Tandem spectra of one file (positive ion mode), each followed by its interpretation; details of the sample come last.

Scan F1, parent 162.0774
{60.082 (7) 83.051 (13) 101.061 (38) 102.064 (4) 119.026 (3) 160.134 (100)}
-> Best ion formula, uncertain: C6H12NO4+. Much of the strong signal is not assigned to this ion. Elutes at 0.2 min.

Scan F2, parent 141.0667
{68.050 (5)[C4H6N+ (loss of C2H3NO2)] 81.045 (100)[C4H5N2+ (loss of C2H4O2)] 82.013 (3) 82.051 (11) 93.045 (57)[C5H5N2+ (loss of CH4O2)] 94.048 (7) 95.061 (95)[C5H7N2+ (loss of CH2O2)] 96.043 (6)[C5H6NO+ (loss of CH3NO)] 96.067 (18) 98.977 (4) 101.011 (5) 113.008 (3) 119.020 (8) 121.040 (33) 122.044 (6) 123.056 (27)[C6H7N2O+ (loss of H2O)] 124.041 (4)[C6H6NO2+ (loss of NH3)] 131.020 (3) 137.029 (6) 139.051 (6) 141.068 (15)[C6H9N2O2+ precursor]}
-> [M+H]+ of C6H8N2O2; best candidate, uncertain: imidazole propionate, O=C(O)CCc1c[nH]cn1. Elutes at 0.3 min.
Ranked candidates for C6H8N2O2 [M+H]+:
imidazole propionate, O=C(O)CCc1c[nH]cn1, p=67%
none of these, p=33%

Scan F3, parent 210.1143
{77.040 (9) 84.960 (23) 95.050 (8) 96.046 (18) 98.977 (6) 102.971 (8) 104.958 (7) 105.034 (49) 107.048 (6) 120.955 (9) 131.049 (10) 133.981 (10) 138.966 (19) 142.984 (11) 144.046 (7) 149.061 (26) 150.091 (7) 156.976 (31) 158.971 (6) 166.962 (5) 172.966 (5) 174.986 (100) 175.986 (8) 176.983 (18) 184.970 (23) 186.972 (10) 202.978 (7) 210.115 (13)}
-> Best ion formula, uncertain: C11H16NO3+. Much of the strong signal is not assigned to this ion. Elutes at 1.4 min.

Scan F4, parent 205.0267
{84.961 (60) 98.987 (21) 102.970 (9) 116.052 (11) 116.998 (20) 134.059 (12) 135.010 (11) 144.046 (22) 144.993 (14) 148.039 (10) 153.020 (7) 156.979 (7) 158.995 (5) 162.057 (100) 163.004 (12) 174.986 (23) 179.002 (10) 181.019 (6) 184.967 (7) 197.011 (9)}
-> Probably not a sample metabolite as such: calcium adduct ion, CaC5H11NO5+. Elutes at 1.6 min.

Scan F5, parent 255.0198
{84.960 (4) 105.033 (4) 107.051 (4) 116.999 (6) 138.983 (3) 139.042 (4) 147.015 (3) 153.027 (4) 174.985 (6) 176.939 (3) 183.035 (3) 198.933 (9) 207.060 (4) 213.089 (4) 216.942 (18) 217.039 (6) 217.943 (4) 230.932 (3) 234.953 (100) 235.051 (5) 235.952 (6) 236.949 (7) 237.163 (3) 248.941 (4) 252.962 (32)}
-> Likely inorganic or metal-containing ion. Elutes at 1.8 min.

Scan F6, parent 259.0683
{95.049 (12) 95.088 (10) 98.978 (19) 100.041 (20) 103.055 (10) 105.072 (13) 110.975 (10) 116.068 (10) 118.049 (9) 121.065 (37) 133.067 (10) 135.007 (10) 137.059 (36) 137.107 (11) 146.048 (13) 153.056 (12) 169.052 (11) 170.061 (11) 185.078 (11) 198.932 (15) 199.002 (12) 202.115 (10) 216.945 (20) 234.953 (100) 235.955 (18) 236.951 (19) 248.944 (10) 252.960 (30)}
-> Low-mass fragments fit 118.049 C4H8NO3+, 100.041 C4H6NO2+. Elutes at 2.5 min.

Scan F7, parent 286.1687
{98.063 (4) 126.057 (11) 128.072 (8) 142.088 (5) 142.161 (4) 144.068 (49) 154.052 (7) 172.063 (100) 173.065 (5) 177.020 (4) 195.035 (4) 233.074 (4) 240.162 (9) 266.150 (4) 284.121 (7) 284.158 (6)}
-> Best ion formula, uncertain: C14H24NO5+. A better scan would help confirm this. Much of the strong signal is not assigned to this ion. Elutes at 2.7 min.

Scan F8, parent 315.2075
{81.070 (5)[C6H9+] 102.093 (14)[C5H12NO+] 105.036 (39)[C7H5O+] 105.073 (4) 112.114 (5) 116.072 (4) 123.119 (5) 144.102 (4) 145.050 (4) 149.062 (100)[C9H9O2+ (loss of C10H18N2)] 150.067 (9) 156.143 (4) 158.122 (9) 163.079 (4) 175.079 (6) 180.088 (4) 189.077 (5) 202.109 (7) 205.137 (4) 223.098 (4) 223.143 (4)[C12H19N2O2+ (loss of C7H8)] 224.153 (5) 246.138 (9) 277.195 (15)[C16H25N2O2+ (loss of C3H2)] 295.202 (11) 297.124 (5) 313.163 (9) 313.214 (15)}
-> Best ion formula, uncertain: C19H27N2O2+. Elutes at 2.7 min.

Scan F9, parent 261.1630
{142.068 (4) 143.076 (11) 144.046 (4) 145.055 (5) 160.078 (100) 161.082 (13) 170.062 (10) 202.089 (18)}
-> Neutral losses: C3H9N to 202.089. Candidate ion formulas, none certain: C12H25N2O2S+, score 0.13. Elutes at 2.7 min.

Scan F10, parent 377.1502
{84.082 (5)[C5H10N+] 105.034 (8)[C7H5O+] 125.064 (4) 126.098 (4) 130.070 (4) 137.066 (3) 144.082 (4)[C10H10N+] 149.063 (31) 150.056 (4) 164.106 (4) 172.090 (19) 175.085 (4) 186.097 (6) 198.070 (3) 200.085 (7) 204.103 (6)[C12H14NO2+ (loss of C5H7N3O4)] 216.079 (12) 217.082 (4) 218.094 (3) 233.072 (8)[C15H9N2O+ (loss of C2H12N2O5)] 243.092 (100) 244.093 (14) 247.090 (4)[C16H11N2O+ (loss of CH10N2O5)] 357.151 (4) 359.142 (4) 375.156 (5) 375.196 (5) 377.148 (42)[C17H21N4O6+ precursor]}
-> [M+H]+ of C17H20N4O6; best candidate, uncertain: Riboflavin, Cc1cc2nc3c(=O)[nH]c(=O)nc-3n(CC(O)C(O)C(O)CO)c2cc1C. Elutes at 2.8 min.
Ranked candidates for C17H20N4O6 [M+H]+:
Riboflavin, Cc1cc2nc3c(=O)[nH]c(=O)nc-3n(CC(O)C(O)C(O)CO)c2cc1C, p=69%
Cc1cc2nc(-c3nnco3)c(=O)n(CC(O)C(O)C(O)CO)c2cc1C, p=6%
Cc1cc2nc3[nH]c(=O)n(CC(O)C(O)C(O)CO)c(=O)c3nc2cc1C, p=5%
none of these, p=20%

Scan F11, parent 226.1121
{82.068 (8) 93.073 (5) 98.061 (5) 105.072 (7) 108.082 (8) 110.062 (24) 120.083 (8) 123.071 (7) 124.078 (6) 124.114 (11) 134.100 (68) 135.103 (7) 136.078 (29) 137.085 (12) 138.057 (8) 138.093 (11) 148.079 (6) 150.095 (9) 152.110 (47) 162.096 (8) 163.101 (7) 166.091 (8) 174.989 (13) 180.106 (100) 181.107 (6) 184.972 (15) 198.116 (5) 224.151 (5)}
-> Neutral losses: CH2O2 to 180.106, C2H2O3 to 152.110. Low-mass fragments fit 124.114 C8H14N+, 108.082 C7H10N+. Elutes at 2.9 min.

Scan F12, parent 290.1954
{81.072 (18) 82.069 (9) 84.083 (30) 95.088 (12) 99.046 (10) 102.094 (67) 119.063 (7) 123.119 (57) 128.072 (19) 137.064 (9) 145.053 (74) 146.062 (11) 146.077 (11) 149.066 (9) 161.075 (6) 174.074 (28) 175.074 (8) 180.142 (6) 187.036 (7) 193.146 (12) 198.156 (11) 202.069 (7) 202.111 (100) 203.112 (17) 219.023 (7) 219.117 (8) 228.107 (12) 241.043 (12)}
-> Low-mass fragments fit 128.072 C6H10NO2+, 81.072 C6H9+. Elutes at 2.9 min.

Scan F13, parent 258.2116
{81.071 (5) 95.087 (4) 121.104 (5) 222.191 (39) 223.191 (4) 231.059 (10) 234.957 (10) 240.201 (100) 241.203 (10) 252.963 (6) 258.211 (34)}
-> Neutral losses: H2O to 240.201, 2 H2O to 222.191. Elutes at 2.9 min.

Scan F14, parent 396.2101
{84.083 (5) 156.106 (5) 210.117 (4) 228.129 (100) 229.132 (13) 234.155 (7) 246.140 (37)[C14H17FN3+ (loss of C9H10O2)] 247.143 (4) 360.188 (22)[C23H23FN3+ (loss of 2 H2O)] 361.193 (4) 378.199 (54)[C23H25FN3O+ (loss of H2O)] 379.202 (12) 396.210 (23)[C23H27FN3O2+ precursor]}
-> Best ion formula, uncertain: C23H27FN3O2+. Elutes at 3.0 min.

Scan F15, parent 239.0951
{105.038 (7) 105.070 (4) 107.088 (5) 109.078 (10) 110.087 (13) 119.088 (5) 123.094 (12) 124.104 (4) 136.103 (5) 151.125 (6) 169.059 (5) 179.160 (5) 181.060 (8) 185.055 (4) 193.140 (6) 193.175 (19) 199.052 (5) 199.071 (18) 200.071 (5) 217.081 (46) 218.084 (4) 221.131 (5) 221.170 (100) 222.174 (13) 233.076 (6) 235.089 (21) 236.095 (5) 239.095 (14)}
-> Low-mass fragments fit 151.125 C9H15N2+, 109.078 C6H9N2+. Elutes at 3.0 min.

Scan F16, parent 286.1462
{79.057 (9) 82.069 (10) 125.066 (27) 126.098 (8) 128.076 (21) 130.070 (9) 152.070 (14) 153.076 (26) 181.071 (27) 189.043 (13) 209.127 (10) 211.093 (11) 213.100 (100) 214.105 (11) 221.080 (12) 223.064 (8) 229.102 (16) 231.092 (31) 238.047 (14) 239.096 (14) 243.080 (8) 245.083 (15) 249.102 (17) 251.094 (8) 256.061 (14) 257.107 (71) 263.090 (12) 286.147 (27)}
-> Best ion formula, uncertain: C17H20NO3+. A better scan would help confirm this. Elutes at 3.4 min.

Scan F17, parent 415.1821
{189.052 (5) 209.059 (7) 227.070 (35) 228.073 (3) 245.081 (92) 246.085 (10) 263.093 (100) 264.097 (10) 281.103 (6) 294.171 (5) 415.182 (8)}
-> Candidate ion formulas, none certain: C21H27N4O3S+, score 0.09. Elutes at 3.5 min.

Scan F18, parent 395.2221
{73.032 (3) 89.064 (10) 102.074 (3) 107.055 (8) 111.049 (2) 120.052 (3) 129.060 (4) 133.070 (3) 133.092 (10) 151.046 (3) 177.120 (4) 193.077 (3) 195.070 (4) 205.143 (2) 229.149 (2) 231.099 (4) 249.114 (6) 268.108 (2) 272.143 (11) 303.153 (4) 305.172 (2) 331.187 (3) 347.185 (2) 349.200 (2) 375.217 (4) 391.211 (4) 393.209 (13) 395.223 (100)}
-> Neutral losses: HF to 375.217. Elutes at 3.5 min.

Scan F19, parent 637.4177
{80.061 (5) 87.052 (8) 89.067 (61) 90.071 (3) 102.076 (12) 124.091 (11) 131.081 (5)[C5H11N2O2+] 133.097 (100)[C5H13N2O2+] 134.100 (7) 144.089 (22) 146.106 (5) 155.112 (7) 166.103 (12) 175.110 (4) 177.126 (50) 178.130 (4) 188.118 (6) 221.156 (13)[C14H21O2+] 637.411 (3)}
-> Likely formula C18H29NO3 ([2M+Na]+, ion C36H58N2NaO6+). This ion alone may not settle the call. Elutes at 4.1 min.

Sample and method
Sample origin: Homo sapiens
Mass spectrometer: impact
Clinical group: type 1 diabetes
Method: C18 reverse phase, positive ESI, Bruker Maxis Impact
Extract: methanol-water (1:1)
Material: feces
Project: SEED Grants - - Fecal
